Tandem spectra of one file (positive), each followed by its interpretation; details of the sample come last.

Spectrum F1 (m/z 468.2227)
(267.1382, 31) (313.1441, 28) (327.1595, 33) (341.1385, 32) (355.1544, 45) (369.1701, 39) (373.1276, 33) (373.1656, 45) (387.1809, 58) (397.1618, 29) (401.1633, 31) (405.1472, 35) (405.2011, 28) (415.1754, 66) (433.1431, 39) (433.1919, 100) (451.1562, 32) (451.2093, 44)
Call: Ion formula C23H34NO9+; adduct and structure open. (p = 0.99). RT = 6.3 min.
Fragment ions: 327.1595 = C20H23O4+ (loss of C3H11NO5); 341.1385 = C20H21O5+ (loss of C3H13NO4); 355.1544 = C21H23O5+ (loss of C2H11NO4); 369.1701 = C22H25O5+ (loss of CH9NO4); 373.1276 = C20H21O7+ (loss of C3H13NO2); 373.1656 = C21H25O6+ (loss of C2H9NO3); 387.1809 = C22H27O6+ (loss of CH7NO3); 405.2011 = C18H31NO9+•; 415.1754 = C23H27O7+ (loss of 2 H2O + NH3)

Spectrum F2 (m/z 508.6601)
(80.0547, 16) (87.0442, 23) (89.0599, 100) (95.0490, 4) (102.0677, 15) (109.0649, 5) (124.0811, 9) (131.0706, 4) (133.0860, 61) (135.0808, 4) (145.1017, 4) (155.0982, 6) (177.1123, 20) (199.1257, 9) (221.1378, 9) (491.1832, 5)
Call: Low-mass fragments fit 133.0860 C6H13O3+, 89.0599 C4H9O2+, 87.0442 C4H7O2+. Commonly read as 133.0860 (polyethylene glycol unit), 89.0599 (polyethylene glycol unit), though other structures fit. RT = 6.3 min

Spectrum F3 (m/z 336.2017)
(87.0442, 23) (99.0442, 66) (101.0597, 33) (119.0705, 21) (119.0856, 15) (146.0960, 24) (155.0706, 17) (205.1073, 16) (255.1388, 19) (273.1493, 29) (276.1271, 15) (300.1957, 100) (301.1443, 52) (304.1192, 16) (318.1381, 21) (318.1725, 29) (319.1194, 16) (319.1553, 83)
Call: Best ion formula, uncertain: C15H30NO7+. This scan alone may not settle the call. RT = 6.3 min

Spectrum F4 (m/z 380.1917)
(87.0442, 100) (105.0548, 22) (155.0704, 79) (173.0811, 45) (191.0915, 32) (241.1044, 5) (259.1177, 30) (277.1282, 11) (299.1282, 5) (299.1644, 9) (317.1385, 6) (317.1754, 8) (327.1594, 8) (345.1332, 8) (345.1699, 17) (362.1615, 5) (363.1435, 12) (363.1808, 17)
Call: Tentatively CC(O)CC(=O)OC(C)CC(=O)OC(C)CC(=O)OC(C)CC(=O)O (C16H26O9, [M+NH4]+). Class: Carboxylic acids and derivatives. (p = 0.69). RT = 6.4 min.
Possible structures for C16H26O9 [M+NH4]+ (probability): CC(O)CC(=O)OC(C)CC(=O)OC(C)CC(=O)OC(C)CC(=O)O, p=69%; not listed, p=31%
Fragment ions: 87.0442 = C4H7O2+; 105.0548 = C4H9O3+; 155.0704 = C8H11O3+; 173.0811 = C8H13O4+; 191.0915 = C8H15O5+ (loss of C8H15NO4); 259.1177 = C12H19O6+ (loss of C4H11NO3); 277.1282 = C12H21O7+ (loss of C4H9NO2)

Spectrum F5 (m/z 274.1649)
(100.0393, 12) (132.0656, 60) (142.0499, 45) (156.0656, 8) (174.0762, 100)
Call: Best ion formula, uncertain: C13H24NO5+. Class: Carboxylic acids and derivatives. (p = 0.83). RT = 6.4 min.
Fragment ions: 100.0393 = C4H6NO2+ (loss of C9H18O3); 132.0656 = C5H10NO3+ (loss of C8H14O2); 142.0499 = C6H8NO3+ (loss of C7H16O2); 156.0656 = C7H10NO3+ (loss of C6H14O2); 174.0762 = C7H12NO4+ (loss of C6H12O)

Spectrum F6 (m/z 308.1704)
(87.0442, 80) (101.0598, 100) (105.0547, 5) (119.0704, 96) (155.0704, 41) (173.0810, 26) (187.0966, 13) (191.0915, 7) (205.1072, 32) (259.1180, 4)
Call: Tentatively COC(=O)CC(C)OC(=O)CC(C)OC(=O)CC(C)O (C13H22O7, [M+NH4]+). Class: Carboxylic acids and derivatives. (p = 0.51). RT = 6.4 min.
Possible structures for C13H22O7 [M+NH4]+ (probability): COC(=O)CC(C)OC(=O)CC(C)OC(=O)CC(C)O, p=51%; not listed, p=49%
Fragment ions: 87.0442 = C4H7O2+; 101.0598 = C5H9O2+; 105.0547 = C4H9O3+; 119.0704 = C5H11O3+ (loss of C8H15NO4); 155.0704 = C8H11O3+ (loss of C5H15NO4); 173.0810 = C8H13O4+ (loss of C5H13NO3); 187.0966 = C9H15O4+ (loss of C4H11NO3); 191.0915 = C8H15O5+ (loss of C5H11NO2); 205.1072 = C9H17O5+ (loss of C4H9NO2); 259.1180 = C12H19O6+ (loss of CH7NO)

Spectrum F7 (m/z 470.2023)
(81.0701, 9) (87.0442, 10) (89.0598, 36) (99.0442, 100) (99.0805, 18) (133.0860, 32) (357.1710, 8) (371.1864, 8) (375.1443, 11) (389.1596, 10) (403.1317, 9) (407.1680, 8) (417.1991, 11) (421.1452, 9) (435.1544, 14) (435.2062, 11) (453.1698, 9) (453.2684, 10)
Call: Ion C22H32NO10+, likely [M+NH4]+ of C22H28O10; structure open. (p = 0.89). RT = 6.5 min.
Fragment ions: 81.0701 = C6H9+; 87.0442 = C4H7O2+; 89.0598 = C4H9O2+; 99.0442 = C5H7O2+; 99.0805 = C6H11O+; 133.0860 = C6H13O3+; 357.1710 = C21H25O5+ (loss of CH7NO5); 375.1443 = C20H23O7+ (loss of C2H9NO3); 389.1596 = C21H25O7+ (loss of CH7NO3); 417.1991 = C19H31NO9+•

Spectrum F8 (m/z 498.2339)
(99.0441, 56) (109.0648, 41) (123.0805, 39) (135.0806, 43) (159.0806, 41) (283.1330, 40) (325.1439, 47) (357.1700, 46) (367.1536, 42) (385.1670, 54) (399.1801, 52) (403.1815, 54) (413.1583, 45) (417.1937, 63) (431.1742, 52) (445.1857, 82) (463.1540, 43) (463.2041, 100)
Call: Ion C24H36NO10+, likely [M+NH4]+ of C24H32O10; structure open. (p = 0.95). RT = 6.5 min.
Fragment ions: 99.0441 = C5H7O2+; 109.0648 = C7H9O+; 123.0805 = C8H11O+; 135.0806 = C9H11O+; 159.0806 = C11H11O+; 357.1700 = C21H25O5+ (loss of C3H11NO5); 367.1536 = C22H23O5+ (loss of C2H13NO5); 399.1801 = C23H27O6+ (loss of CH9NO4); 413.1583 = C23H25O7+ (loss of CH11NO3); 445.1857 = C24H29O8+ (loss of 2 H2O + NH3)

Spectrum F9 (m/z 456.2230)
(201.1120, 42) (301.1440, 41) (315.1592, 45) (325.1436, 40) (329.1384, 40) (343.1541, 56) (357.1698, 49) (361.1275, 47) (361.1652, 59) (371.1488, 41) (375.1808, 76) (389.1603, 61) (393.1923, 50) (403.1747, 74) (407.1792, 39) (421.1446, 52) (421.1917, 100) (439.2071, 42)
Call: Ion C22H34NO9+, likely [M+NH4]+ of C22H30O9; structure open. (p = 0.98). RT = 6.6 min.
Fragment ions: 201.1120 = C10H17O4+; 315.1592 = C19H23O4+ (loss of C3H11NO5); 325.1436 = C20H21O4+ (loss of C2H13NO5); 329.1384 = C19H21O5+ (loss of C3H13NO4); 343.1541 = C20H23O5+ (loss of C2H11NO4); 357.1698 = C21H25O5+ (loss of CH9NO4); 361.1275 = C19H21O7+ (loss of C3H13NO2); 361.1652 = C20H25O6+ (loss of C2H9NO3); 371.1488 = C21H23O6+ (loss of CH11NO3); 375.1808 = C21H27O6+ (loss of CH7NO3); 389.1603 = C21H25O7+ (loss of CH9NO2); 393.1923 = C21H29O7+ (loss of CH5NO2); 403.1747 = C22H27O7+ (loss of 2 H2O + NH3)

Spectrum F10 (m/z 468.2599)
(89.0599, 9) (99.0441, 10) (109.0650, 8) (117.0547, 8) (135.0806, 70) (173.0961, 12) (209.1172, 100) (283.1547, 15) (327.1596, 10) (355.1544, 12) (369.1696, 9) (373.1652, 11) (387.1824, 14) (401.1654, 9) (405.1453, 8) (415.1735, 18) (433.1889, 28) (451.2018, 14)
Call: Best ion formula, uncertain: C24H38NO8+. (p = 0.84). RT = 6.6 min.
Possible structures for C24H34O8 [M+NH4]+ (probability): CC(C)(c1ccc(OCC(O)CO)cc1)c1ccc(OCC(O)COCC(O)CO)cc1, p=19%; CC(C)(c1ccc(OCC(O)CO)cc1)c1ccc(OCC(CO)OCC(O)CO)cc1, p=9%; not listed, p=72%
Fragment ions: 89.0599 = C4H9O2+; 99.0441 = C5H7O2+; 109.0650 = C7H9O+; 117.0547 = C5H9O3+; 135.0806 = C9H11O+; 173.0961 = C12H13O+; 209.1172 = C12H17O3+; 283.1547 = C15H23O5+ (loss of C9H15NO3); 355.1544 = C21H23O5+ (loss of C3H15NO3); 369.1696 = C22H25O5+ (loss of C2H13NO3); 373.1652 = C21H25O6+ (loss of C3H13NO2)

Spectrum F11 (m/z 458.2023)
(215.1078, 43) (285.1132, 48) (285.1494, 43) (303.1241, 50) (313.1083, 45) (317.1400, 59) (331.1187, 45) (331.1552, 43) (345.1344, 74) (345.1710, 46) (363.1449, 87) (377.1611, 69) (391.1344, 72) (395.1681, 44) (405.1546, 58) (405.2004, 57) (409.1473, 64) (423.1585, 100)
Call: Ion formula C21H32NO10+; adduct and structure open. (p = 0.99). RT = 6.7 min.
Fragment ions: 215.1078 = C14H15O2+; 285.1494 = C18H21O3+ (loss of C3H11NO7); 313.1083 = C18H17O5+ (loss of C3H15NO5); 331.1187 = C18H19O6+ (loss of C3H13NO4); 331.1552 = C19H23O5+ (loss of C2H9NO5); 345.1344 = C19H21O6+ (loss of C2H11NO4); 345.1710 = C20H25O5+ (loss of CH7NO5); 363.1449 = C19H23O7+ (loss of C2H9NO3); 377.1611 = C20H25O7+ (loss of CH7NO3); 405.1546 = C21H25O8+ (loss of 2 H2O + NH3); 405.2004 = C18H31NO9+•

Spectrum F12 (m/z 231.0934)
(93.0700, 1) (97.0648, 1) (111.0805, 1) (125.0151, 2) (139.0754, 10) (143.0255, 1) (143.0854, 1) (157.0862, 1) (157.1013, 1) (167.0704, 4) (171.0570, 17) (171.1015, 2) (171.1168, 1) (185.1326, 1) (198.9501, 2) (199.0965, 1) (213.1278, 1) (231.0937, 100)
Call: Best ion formula, uncertain: C14H16OP+. RT = 6.7 min

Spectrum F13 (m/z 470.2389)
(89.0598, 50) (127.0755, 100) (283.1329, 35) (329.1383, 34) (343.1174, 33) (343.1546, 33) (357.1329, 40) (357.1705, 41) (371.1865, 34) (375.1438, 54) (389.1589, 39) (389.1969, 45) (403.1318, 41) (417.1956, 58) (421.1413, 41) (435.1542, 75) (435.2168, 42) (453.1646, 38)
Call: Ion C23H36NO9+, likely [M+NH4]+ of C23H32O9; structure open. (p = 0.88). RT = 6.8 min.
Fragment ions: 89.0598 = C4H9O2+; 127.0755 = C7H11O2+; 343.1546 = C20H23O5+ (loss of C3H13NO4); 357.1329 = C20H21O6+ (loss of C3H15NO3); 357.1705 = C21H25O5+ (loss of C2H11NO4); 371.1865 = C22H27O5+ (loss of CH9NO4); 375.1438 = C20H23O7+ (loss of C3H13NO2); 389.1589 = C21H25O7+ (loss of C2H11NO2); 389.1969 = C22H29O6+ (loss of CH7NO3)

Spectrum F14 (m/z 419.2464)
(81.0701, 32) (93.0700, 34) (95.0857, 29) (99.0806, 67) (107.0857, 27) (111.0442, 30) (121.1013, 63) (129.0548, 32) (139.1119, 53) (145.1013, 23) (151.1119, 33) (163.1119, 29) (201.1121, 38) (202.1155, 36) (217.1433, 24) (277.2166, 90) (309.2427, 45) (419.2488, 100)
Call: Ion C20H36NO8+, likely [M+NH4]+ of C20H32O8; structure open. The selected precursor is its M+1 isotope peak. (p = 0.81). RT = 6.8 min

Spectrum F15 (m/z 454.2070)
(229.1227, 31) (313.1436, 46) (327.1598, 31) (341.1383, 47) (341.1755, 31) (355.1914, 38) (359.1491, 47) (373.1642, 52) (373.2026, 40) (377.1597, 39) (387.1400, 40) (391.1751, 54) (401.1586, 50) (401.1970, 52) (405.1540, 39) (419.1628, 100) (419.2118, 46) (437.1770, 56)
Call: Ion C22H32NO9+, likely [M+NH4]+ of C22H28O9; structure open. (p = 0.94). RT = 6.9 min.
Fragment ions: 229.1227 = C15H17O2+; 313.1436 = C19H21O4+ (loss of C3H11NO5); 327.1598 = C20H23O4+ (loss of C2H9NO5); 341.1383 = C20H21O5+ (loss of C2H11NO4); 341.1755 = C21H25O4+ (loss of CH7NO5); 359.1491 = C20H23O6+ (loss of C2H9NO3); 373.1642 = C21H25O6+ (loss of CH7NO3); 377.1597 = C20H25O7+ (loss of C2H7NO2); 391.1751 = C21H27O7+ (loss of CH5NO2); 401.1586 = C22H25O7+ (loss of 2 H2O + NH3); 405.1540 = C21H25O8+ (loss of CH7NO)

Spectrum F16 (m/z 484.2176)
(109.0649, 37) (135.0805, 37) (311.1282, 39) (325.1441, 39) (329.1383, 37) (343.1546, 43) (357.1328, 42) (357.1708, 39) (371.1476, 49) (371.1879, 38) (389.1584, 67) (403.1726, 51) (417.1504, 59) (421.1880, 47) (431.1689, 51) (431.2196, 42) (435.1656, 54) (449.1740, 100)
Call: Ion C23H34NO10+, likely [M+NH4]+ of C23H30O10; structure open. (p = 0.94). RT = 6.9 min.
Fragment ions: 109.0649 = C7H9O+; 135.0805 = C9H11O+; 325.1441 = C20H21O4+ (loss of C3H13NO6); 343.1546 = C20H23O5+ (loss of C3H11NO5); 357.1328 = C20H21O6+ (loss of C3H13NO4); 357.1708 = C21H25O5+ (loss of C2H9NO5); 389.1584 = C21H25O7+ (loss of C2H9NO3); 431.1689 = C23H27O8+ (loss of 2 H2O + NH3); 435.1656 = C22H27O9+ (loss of CH7NO)

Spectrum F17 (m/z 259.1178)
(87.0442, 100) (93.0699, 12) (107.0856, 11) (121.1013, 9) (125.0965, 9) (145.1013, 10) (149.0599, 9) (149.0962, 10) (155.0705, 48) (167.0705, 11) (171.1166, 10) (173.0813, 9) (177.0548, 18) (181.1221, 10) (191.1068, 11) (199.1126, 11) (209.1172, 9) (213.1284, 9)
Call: Ion C12H19O6+, likely [M+H]+ of C12H18O6; structure open. (p = 0.86). RT = 7.0 min.
Fragment ions: 87.0442 = C4H7O2+ (loss of C8H12O4); 93.0699 = C7H9+ (loss of C5H10O6); 107.0856 = C8H11+ (loss of C4H8O6); 121.1013 = C9H13+ (loss of C3H6O6); 125.0965 = C8H13O+ (loss of C4H6O5); 145.1013 = C11H13+ (loss of CH6O6); 149.0599 = C9H9O2+ (loss of C3H10O4); 149.0962 = C10H13O+ (loss of C2H6O5); 155.0705 = C8H11O3+ (loss of C4H8O3); 167.0705 = C9H11O3+ (loss of C3H8O3); 173.0813 = C8H13O4+ (loss of C4H6O2); 177.0548 = C10H9O3+ (loss of C2H10O3); 181.1221 = C11H17O2+ (loss of CH2O4)

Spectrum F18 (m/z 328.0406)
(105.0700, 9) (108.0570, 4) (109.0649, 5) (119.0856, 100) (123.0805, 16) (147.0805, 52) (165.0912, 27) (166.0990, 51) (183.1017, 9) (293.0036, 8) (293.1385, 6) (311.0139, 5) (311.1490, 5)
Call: Low-mass fragments fit 123.0805 C8H11O+, 119.0856 C9H11+, 109.0649 C7H9O+, 105.0700 C8H9+. Candidate ion formulas, none certain: C14H15ClNO4S+ (score 0.35, explains 83%). RT = 7.0 min

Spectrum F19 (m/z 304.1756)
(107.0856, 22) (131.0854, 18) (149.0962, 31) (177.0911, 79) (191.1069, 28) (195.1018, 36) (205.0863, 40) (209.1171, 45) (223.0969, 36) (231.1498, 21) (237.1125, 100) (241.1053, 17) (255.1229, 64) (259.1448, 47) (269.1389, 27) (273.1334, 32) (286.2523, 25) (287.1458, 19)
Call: Ion C14H26NO6+, likely [M+NH4]+ of C14H22O6; structure open. This scan alone may not settle the call. (p = 0.85). RT = 7.1 min.
Fragment ions: 107.0856 = C8H11+ (loss of C6H15NO6); 131.0854 = C10H11+ (loss of C4H15NO6); 149.0962 = C10H13O+ (loss of C4H13NO5); 177.0911 = C11H13O2+ (loss of C3H13NO4); 191.1069 = C12H15O2+ (loss of C2H11NO4); 195.1018 = C11H15O3+ (loss of C3H11NO3); 205.0863 = C12H13O3+ (loss of C2H13NO3); 209.1171 = C12H17O3+ (loss of C2H9NO3); 223.0969 = C12H15O4+ (loss of C2H11NO2); 237.1125 = C13H17O4+ (loss of CH9NO2); 255.1229 = C13H19O5+ (loss of CH7NO); 269.1389 = C14H21O5+ (loss of H2O + NH3); 273.1334 = C13H21O6+ (loss of CH5N)

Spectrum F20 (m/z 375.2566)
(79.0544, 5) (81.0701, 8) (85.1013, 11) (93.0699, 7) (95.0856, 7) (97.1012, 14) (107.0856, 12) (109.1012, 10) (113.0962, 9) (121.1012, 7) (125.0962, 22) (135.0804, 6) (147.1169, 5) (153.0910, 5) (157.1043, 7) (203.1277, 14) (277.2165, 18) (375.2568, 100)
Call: Candidate ion formulas, none certain: C20H39O4S+ (score 0.56, explains 100%). Top candidate: [M+H]+ of C20H38O4S. Under C20H39O4S+: peaks explained: 277.2165 C18H29O2+, 203.1277 C10H19O4+, 157.1043 C9H17S+, 153.0910 C9H13O2+, 147.1169 C11H15+, 135.0804 C9H11O+, 125.0962 C8H13O+, 121.1012 C9H13+, 113.0962 C7H13O+, 109.1012 C8H13+, 107.0856 C8H11+, 97.1012 C7H13+, 95.0856 C7H11+, 93.0699 C7H9+, 85.1013 C6H13+, 81.0701 C6H9+, 79.0544 C6H7+. RT = 7.1 min

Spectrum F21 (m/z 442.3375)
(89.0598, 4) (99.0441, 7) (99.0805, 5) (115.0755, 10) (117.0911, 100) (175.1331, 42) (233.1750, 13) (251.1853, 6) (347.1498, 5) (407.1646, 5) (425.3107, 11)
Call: [M+NH4]+ of C21H44O8, probably PPG (7), CC(O)COC(C)COC(C)COC(C)COC(C)COC(C)COC(C)CO. Class: Organooxygen compounds. (p = 0.73). RT = 7.1 min.
Possible structures for C21H44O8 [M+NH4]+ (probability): PPG (7), CC(O)COC(C)COC(C)COC(C)COC(C)COC(C)COC(C)CO, p=73%; CC(O)COCC(C)OCC(C)OCC(C)OCC(C)OCC(C)OCC(C)O, p=4%; not listed, p=23%
Fragment ions: 89.0598 = C4H9O2+ from *COC(C)CO; 99.0441 = C5H7O2+; 99.0805 = C6H11O+; 115.0755 = C6H11O2+; 117.0911 = C6H13O2+; 175.1331 = C9H19O3+; 233.1750 = C12H25O4+; 251.1853 = C12H27O5+ (loss of C9H21NO3); 425.3107 = C21H45O8+ (loss of NH3)

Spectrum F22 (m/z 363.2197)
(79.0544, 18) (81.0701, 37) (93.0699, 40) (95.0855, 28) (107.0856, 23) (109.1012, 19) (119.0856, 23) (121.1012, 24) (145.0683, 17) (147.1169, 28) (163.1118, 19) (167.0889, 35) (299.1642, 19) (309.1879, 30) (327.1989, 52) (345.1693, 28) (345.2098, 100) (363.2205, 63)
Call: Precursor loses H2O to 345.2098, 2 H2O to 327.1989, 3 H2O to 309.1879. Low-mass fragments fit 163.1118 C11H15O+, 147.1169 C11H15+, 121.1012 C9H13+, 119.0856 C9H11+, 109.1012 C8H13+, 107.0856 C8H11+, 95.0855 C7H11+, 93.0699 C7H9+, 81.0701 C6H9+, 79.0544 C6H7+. Candidate ion formulas, none certain: C18H35O5S+ (score 0.37, explains 91%). RT = 7.1 min

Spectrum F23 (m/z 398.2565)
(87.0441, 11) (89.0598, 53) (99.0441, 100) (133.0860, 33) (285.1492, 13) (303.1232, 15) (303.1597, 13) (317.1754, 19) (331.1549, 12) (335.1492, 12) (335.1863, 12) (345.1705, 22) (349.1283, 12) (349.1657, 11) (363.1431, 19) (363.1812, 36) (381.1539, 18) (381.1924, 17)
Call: Low-mass fragments fit 133.0860 C6H13O3+, 99.0441 C5H7O2+, 89.0598 C4H9O2+, 87.0441 C4H7O2+. Commonly read as 133.0860 (polyethylene glycol unit), 89.0598 (polyethylene glycol unit), though other structures fit. RT = 7.1 min

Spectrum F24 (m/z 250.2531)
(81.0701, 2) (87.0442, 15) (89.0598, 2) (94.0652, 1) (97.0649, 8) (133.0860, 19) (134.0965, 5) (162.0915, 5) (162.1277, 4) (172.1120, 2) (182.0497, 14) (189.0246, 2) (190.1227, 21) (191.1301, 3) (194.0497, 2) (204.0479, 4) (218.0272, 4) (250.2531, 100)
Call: Best ion formula, uncertain: C17H32N+. This scan alone may not settle the call. RT = 7.2 min

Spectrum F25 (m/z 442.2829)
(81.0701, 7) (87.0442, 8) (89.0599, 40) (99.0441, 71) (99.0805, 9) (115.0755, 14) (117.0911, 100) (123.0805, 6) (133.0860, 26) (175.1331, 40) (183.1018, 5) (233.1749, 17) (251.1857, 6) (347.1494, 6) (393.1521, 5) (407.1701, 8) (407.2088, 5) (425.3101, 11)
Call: Low-mass fragments fit 133.0860 C6H13O3+, 123.0805 C8H11O+, 117.0911 C6H13O2+, 115.0755 C6H11O2+, 99.0805 C6H11O+, 99.0441 C5H7O2+, 89.0599 C4H9O2+, 87.0442 C4H7O2+, 81.0701 C6H9+. Commonly read as 133.0860 (polyethylene glycol unit), 89.0599 (polyethylene glycol unit), though other structures fit. RT = 7.2 min

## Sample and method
Source given for the study: environmental samples
Acquired on: Q Exactive
Study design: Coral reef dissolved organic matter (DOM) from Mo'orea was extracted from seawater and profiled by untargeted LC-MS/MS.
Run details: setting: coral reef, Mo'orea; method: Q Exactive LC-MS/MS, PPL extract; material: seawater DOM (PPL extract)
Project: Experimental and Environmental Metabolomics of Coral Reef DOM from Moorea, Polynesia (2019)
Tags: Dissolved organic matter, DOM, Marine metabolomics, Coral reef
